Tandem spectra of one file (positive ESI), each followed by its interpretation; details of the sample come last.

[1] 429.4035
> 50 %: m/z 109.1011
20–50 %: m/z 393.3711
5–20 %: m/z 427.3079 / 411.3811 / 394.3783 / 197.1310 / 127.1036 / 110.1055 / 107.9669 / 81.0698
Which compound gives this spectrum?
Low-mass fragments fit 109.1011 C8H13+, 81.0698 C6H9+. Formula: undetermined. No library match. Observed at 8.2 min.

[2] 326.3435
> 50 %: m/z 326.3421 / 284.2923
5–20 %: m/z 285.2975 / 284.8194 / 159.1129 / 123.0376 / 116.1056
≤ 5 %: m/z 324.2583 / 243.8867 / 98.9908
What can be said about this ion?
Best ion formula, uncertain: C21H44NO+. A better scan would help confirm this. Observed at 8.3 min.

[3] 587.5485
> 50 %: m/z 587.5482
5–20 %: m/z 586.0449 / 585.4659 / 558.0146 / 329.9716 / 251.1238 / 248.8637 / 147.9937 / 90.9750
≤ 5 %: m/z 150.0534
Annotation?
Best ion formula, uncertain: C36H72N2NaO2+. This ion alone may not settle the call. Observed at 8.7 min.

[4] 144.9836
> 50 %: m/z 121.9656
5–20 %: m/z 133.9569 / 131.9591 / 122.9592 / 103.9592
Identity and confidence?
Best ion formula, uncertain: C5H2N2NaS+. A better scan would help confirm this. Some main peaks are unassigned, so the spectrum may be mixed. Observed at 9.0 min.

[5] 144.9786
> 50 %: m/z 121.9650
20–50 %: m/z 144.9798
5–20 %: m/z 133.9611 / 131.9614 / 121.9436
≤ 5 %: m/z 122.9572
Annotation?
Likely inorganic or metal-containing ion. A better scan would help confirm this. (p = 0.72). Observed at 9.2 min.

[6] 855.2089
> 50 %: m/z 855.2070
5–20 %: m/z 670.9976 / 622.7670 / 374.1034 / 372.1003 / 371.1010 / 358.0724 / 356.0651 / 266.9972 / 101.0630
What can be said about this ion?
Best ion formula, uncertain: C42H40NaO18+. A better scan would help confirm this. Observed at 9.3 min.

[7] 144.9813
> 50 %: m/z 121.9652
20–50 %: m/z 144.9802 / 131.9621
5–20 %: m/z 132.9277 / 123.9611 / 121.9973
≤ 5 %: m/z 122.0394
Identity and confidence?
Likely inorganic or metal-containing ion. (p = 0.80). Observed at 9.4 min.

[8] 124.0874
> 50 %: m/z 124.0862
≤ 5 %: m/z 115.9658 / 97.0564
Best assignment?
Best ion formula, uncertain: C6H10N3+. A better scan would help confirm this. Observed at 9.5 min.

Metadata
Sample: blank injection
